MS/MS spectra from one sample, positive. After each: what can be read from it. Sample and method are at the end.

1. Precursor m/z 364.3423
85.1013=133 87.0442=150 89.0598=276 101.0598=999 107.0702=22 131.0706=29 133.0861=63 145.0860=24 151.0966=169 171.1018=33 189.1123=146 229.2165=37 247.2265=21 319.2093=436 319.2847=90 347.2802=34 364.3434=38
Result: Best ion formula, uncertain: C20H46NO4+. (p = 0.55). It comes off at 10.8 min.
Chance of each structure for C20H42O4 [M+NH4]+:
2-[2-(2-tetradecoxyethoxy)ethoxy]ethanol, CCCCCCCCCCCCCCOCCOCCOCCO (27%)
not listed (73%)
Peak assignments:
85.1013 = C6H13+
87.0442 = C4H7O2+
101.0598 = C5H9O2+
151.0966 = C6H15O4+
319.2847 = C18H39O4+ loss of C2H7N
364.3434 = precursor

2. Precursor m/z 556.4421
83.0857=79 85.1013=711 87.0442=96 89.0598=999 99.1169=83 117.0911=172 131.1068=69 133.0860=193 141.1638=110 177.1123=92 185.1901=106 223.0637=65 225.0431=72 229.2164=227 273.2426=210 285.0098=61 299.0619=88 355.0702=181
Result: Tentatively Octaethylene glycol monododecyl ether, CCCCCCCCCCCCOCCOCCOCCOCCOCCOCCOCCOCCO or a related isomer (C28H58O9, [M+NH4]+). (p = 0.51). It comes off at 10.8 min.
Peak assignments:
83.0857 = C6H11+
85.1013 = C6H13+
87.0442 = C4H7O2+
89.0598 = C4H9O2+
99.1169 = C7H15+
117.0911 = C6H13O2+
131.1068 = C7H15O2+
133.0860 = C6H13O3+
141.1638 = C10H21+
177.1123 = C8H17O4+
185.1901 = C12H25O+
229.2164 = C14H29O2+
273.2426 = C16H33O3+

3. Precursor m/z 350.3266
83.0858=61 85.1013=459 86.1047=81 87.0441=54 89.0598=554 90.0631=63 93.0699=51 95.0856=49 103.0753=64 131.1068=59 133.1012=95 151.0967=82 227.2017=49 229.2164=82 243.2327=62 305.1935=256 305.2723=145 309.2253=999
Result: Best ion formula, uncertain: C19H44NO4+. It comes off at 10.8 min.

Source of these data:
Source given for the study: environmental samples
MS platform: Q Exactive
Study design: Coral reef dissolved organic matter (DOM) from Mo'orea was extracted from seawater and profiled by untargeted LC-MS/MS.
Setting: coral reef, Mo'orea
Material: seawater DOM (PPL extract)
Method: Q Exactive LC-MS/MS, PPL extract
Data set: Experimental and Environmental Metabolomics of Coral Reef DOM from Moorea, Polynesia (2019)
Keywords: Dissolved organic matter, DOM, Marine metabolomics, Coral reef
